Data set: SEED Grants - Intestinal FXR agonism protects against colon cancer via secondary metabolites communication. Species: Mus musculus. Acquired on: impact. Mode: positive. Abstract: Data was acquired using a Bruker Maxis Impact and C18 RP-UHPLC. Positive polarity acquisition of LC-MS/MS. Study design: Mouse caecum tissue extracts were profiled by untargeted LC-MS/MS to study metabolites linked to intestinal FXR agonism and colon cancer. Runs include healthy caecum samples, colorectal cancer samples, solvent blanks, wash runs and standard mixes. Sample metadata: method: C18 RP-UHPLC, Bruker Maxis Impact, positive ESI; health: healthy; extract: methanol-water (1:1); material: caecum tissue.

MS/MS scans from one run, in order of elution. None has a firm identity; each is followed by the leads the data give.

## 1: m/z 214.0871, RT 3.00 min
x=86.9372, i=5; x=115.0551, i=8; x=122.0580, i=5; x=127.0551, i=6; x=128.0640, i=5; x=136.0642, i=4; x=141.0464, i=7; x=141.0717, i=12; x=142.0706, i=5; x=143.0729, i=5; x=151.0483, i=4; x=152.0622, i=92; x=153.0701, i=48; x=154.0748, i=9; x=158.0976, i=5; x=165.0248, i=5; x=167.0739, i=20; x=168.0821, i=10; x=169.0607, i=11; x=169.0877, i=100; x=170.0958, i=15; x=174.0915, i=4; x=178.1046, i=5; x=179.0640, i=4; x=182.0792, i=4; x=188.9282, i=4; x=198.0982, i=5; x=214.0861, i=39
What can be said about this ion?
Ion formula probably C13H12NO2+. The call may need more than this one scan.
Annotated peaks: 115.0551 = C9H7+ (loss of C4H5NO2) | 127.0551 = C10H7+ (loss of C3H5NO2) | 152.0622 = C12H8+• | 153.0701 = C12H9+ (loss of CH3NO2) | 167.0739 = C12H9N+• | 170.0958 = C12H12N+ (loss of CO2) | 214.0861 = precursor
Candidates for C13H11NO2 [M+H]+, with the chance of each: 4-(4-aminophenyl)benzoic acid, Nc1ccc(-c2ccc(C(=O)O)cc2)cc1 (40%) | none of these (60%)

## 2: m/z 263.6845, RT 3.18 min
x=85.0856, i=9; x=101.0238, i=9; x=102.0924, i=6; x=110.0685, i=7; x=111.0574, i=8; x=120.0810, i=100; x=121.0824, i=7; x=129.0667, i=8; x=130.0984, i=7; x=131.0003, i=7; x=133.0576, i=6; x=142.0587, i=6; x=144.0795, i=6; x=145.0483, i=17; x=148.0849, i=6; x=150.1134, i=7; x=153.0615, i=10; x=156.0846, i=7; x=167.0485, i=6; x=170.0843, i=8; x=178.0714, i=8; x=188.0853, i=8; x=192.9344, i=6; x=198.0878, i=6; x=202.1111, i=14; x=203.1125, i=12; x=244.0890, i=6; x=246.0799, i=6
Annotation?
No confident match or formula.

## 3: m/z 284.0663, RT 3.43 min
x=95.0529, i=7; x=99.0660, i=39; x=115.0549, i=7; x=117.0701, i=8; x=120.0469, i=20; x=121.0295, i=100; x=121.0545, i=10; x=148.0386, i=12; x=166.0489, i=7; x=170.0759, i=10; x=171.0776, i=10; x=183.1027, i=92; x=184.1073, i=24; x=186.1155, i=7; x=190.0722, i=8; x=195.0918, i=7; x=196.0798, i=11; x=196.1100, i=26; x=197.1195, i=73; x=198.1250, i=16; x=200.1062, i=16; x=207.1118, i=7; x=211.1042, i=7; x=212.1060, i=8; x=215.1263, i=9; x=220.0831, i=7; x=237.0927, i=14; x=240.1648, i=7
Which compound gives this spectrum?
Small ions: 115.0549 C9H7+, 99.0660 C3H7N4+.

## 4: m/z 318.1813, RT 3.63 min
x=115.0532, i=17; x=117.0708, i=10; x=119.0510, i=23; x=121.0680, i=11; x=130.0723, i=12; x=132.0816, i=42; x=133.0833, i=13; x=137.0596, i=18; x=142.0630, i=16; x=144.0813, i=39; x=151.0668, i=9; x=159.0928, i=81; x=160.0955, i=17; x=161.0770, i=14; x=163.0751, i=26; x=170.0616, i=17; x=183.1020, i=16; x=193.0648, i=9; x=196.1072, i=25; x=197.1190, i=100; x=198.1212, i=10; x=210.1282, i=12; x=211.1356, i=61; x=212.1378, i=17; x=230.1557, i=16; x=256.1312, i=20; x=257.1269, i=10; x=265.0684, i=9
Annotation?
Ion C17H24N3O3+, likely [M+H]+ of C17H23N3O3; structure open. A better scan would help confirm this.
Annotated peaks: 117.0708 = C9H9+ | 132.0816 = C9H10N+ | 137.0596 = C8H9O2+ | 144.0813 = C10H10N+ | 163.0751 = C10H11O2+ | 183.1020 = C10H15O3+ | 193.0648 = C14H9O+ | 196.1072 = C9H14N3O2+ | 197.1190 = C14H15N+• | 210.1282 = C15H16N+ | 211.1356 = C15H17N+•
Candidates for C17H23N3O3 [M+H]+, with the chance of each: tryptophylisoleucine, CCC(C)C(NC(=O)C(N)Cc1c[nH]c2ccccc12)C(=O)O (15%) | CC(C)CC(NC(=O)C(N)Cc1c[nH]c2ccccc12)C(=O)O (11%) | none of these (74%)

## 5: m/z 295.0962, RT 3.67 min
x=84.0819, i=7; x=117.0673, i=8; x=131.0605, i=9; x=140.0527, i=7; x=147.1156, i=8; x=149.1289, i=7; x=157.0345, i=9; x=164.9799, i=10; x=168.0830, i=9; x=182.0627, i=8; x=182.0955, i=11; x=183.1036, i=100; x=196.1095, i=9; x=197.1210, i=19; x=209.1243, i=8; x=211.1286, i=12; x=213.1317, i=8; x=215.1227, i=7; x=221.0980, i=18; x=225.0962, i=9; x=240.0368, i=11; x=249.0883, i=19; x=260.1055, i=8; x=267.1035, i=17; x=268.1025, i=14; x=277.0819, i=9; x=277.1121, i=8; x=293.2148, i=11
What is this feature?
Composition C18H15O4+; not identified further. A better scan would help confirm this. Much of the strong signal is not assigned to this ion.

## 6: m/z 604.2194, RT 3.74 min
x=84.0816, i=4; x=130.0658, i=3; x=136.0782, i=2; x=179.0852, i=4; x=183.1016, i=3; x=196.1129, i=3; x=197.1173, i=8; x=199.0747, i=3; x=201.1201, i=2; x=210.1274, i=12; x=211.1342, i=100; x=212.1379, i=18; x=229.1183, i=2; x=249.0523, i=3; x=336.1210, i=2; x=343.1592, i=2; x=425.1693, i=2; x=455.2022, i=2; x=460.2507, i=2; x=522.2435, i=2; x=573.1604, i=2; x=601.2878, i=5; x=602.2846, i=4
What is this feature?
Ranked ion formulas (unconfirmed): C28H39NNaO10S+ (88% of fragment height).

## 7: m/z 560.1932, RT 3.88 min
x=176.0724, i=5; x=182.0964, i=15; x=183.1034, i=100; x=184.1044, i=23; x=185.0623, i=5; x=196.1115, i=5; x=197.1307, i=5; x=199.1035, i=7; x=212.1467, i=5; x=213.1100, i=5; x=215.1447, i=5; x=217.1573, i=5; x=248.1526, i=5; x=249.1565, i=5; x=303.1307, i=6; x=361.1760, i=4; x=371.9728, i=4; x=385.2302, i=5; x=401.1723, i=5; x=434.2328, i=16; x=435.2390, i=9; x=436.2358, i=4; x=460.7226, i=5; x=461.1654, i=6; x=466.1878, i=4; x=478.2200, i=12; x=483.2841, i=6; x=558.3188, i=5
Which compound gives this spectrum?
Ion formula probably C22H35NNaO14+. Another ion of the same compound would help confirm this.

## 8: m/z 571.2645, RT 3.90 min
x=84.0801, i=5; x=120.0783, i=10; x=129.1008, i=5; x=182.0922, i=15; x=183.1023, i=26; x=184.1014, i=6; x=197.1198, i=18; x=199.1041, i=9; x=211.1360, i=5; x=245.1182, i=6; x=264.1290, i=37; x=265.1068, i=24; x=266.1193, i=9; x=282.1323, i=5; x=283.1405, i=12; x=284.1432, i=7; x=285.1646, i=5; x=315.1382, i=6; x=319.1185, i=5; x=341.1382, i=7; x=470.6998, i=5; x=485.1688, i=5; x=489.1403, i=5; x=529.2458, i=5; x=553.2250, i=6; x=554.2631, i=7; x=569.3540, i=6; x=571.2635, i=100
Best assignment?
Small ions: 84.0801 C5H10N+.

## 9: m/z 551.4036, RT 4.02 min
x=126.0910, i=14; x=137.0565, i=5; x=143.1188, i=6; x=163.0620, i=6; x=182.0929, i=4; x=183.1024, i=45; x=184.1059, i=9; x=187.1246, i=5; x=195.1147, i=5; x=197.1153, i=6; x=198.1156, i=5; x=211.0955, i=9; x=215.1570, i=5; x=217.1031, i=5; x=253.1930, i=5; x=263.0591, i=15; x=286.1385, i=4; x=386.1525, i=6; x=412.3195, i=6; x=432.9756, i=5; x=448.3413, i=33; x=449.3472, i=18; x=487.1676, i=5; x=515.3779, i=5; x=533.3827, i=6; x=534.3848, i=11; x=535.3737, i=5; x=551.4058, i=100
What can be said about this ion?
Ion formula probably C31H55N2O6+. A better scan would help confirm this.
Annotated peaks: 126.0910 = C7H12NO+ | 137.0565 = C3H9N2O4+ | 143.1188 = C7H15N2O+ | 163.0620 = C9H9NO2+• | 183.1024 = C10H15O3+ | 198.1156 = C13H14N2+• | 448.3413 = C27H46NO4+ | 535.3737 = C30H51N2O6+ (loss of CH4) | 551.4058 = precursor

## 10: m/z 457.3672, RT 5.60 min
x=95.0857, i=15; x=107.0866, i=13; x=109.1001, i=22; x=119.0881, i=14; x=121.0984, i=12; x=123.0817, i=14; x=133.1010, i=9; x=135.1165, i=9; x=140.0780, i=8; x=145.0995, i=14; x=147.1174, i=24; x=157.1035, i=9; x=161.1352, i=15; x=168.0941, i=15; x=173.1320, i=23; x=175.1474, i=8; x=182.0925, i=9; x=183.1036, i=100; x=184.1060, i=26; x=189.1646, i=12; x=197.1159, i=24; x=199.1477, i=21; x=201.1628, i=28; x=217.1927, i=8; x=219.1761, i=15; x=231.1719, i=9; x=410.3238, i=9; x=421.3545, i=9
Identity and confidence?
Composition C30H49O3+; not identified further.

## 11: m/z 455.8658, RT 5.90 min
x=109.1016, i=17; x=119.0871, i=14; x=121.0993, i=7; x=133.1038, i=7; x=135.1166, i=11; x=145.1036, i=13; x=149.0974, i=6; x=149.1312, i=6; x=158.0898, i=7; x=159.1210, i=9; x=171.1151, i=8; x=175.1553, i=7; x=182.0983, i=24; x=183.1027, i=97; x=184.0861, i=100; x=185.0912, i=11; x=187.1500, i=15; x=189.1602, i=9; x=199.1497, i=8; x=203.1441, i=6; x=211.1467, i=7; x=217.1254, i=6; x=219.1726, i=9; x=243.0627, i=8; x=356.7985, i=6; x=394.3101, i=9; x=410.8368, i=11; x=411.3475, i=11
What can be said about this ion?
Small ions: 135.1166 C10H15+, 109.1016 C8H13+.

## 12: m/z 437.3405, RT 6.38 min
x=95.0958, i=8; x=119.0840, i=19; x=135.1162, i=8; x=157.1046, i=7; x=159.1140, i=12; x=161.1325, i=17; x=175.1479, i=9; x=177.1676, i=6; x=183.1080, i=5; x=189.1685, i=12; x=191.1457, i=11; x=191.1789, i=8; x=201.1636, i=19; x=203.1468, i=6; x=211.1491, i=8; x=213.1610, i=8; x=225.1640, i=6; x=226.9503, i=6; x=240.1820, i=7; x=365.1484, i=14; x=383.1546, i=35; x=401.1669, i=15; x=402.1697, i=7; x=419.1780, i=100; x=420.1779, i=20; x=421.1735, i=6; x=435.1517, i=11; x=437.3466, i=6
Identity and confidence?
Ion formula probably C30H45O2+. Much of the strong signal is not assigned to this ion.

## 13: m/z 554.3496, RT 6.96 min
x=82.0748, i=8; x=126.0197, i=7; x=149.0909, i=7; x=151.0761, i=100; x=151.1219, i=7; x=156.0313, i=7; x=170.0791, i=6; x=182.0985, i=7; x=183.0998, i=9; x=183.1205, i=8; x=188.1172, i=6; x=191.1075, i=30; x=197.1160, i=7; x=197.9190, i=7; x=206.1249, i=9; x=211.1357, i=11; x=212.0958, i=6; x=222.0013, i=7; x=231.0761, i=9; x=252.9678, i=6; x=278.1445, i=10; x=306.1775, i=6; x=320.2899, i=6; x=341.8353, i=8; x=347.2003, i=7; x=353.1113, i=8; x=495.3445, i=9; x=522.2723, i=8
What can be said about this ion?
Ion formula probably C30H52NO6S+.
Annotated peaks: 126.0197 = C5H4NO3+ | 151.0761 = C9H11O2+ | 183.1205 = C11H19S+ | 191.1075 = C12H15O2+ | 211.1357 = C15H17N+• | 212.0958 = C7H18NO4S+

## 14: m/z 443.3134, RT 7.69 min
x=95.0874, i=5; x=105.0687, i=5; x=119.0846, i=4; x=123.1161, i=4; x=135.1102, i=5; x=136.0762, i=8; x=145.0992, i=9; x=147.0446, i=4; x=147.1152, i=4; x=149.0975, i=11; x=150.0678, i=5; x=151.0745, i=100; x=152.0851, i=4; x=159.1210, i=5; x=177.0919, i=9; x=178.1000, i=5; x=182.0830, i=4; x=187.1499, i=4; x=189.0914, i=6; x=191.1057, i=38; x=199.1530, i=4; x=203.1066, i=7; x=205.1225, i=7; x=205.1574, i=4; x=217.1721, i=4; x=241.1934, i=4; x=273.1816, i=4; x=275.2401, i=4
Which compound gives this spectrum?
Ion formula probably C28H43O4+. A better scan would help confirm this.
Annotated peaks: 119.0846 = C9H11+ | 123.1161 = C9H15+ | 147.0446 = C9H7O2+ | 151.0745 = C9H11O2+ | 177.0919 = C11H13O2+ | 189.0914 = C12H13O2+ | 203.1066 = C13H15O2+ | 205.1225 = C13H17O2+
Candidates for C28H42O4 [M+H]+, with the chance of each: atomaric acid, COc1cc(C)c(O)c(CC2(C)C(C)CCC3(C)C(CCC(=O)O)C(=C(C)C)CCC23)c1 (28%) | CC(=CCCC(C)=CCCC1(C)CCc2cc(O)c(C)c(C)c2O1)CCC=C(CO)CO (6%) | COc1cc(C)c(O)c(CC=C(C)CC(=O)C=C(C)CCCC(C)C(O)CC=C(C)C)c1 (3%) | none of these (63%)

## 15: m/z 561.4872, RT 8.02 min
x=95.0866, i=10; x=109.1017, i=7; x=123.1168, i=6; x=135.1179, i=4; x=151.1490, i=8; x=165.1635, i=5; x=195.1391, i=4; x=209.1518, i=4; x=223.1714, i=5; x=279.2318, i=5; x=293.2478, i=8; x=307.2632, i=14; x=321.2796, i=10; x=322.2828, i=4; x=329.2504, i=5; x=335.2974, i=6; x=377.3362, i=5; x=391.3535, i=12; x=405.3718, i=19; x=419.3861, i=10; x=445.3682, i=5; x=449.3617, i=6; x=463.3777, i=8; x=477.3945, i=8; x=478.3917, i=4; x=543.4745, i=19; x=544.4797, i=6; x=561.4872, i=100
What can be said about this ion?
Composition C36H65O4+; not identified further. Class: Fatty Acyls.
Annotated peaks: 95.0866 = C7H11+ | 109.1017 = C8H13+ | 123.1168 = C9H15+ | 135.1179 = C10H15+ | 151.1490 = C11H19+ | 165.1635 = C12H21+ | 195.1391 = C12H19O2+ | 279.2318 = C18H31O2+ | 293.2478 = C19H33O2+ | 307.2632 = C20H35O2+ | 321.2796 = C21H37O2+ | 405.3718 = C27H49O2+ | 445.3682 = C29H49O3+ | 449.3617 = C28H49O4+ | 463.3777 = C29H51O4+ (loss of C7H14) | 477.3945 = C30H53O4+ (loss of C6H12) | 561.4872 = precursor

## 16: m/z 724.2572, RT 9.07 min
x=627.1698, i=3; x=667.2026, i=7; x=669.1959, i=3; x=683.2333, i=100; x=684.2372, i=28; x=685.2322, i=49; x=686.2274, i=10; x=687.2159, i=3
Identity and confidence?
Ranked ion formulas (unconfirmed): C35H43NNaO14+ (79% of fragment height).

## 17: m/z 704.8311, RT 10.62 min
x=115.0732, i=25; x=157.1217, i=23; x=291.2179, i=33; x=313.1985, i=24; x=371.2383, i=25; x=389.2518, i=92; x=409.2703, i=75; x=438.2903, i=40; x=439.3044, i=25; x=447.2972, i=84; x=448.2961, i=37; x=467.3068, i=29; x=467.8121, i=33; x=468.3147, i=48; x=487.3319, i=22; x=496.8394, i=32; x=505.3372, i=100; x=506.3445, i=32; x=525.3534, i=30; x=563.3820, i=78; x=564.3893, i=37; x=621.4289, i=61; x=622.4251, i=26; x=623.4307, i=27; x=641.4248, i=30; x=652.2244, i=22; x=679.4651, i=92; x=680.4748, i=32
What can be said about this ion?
No confident match or formula.
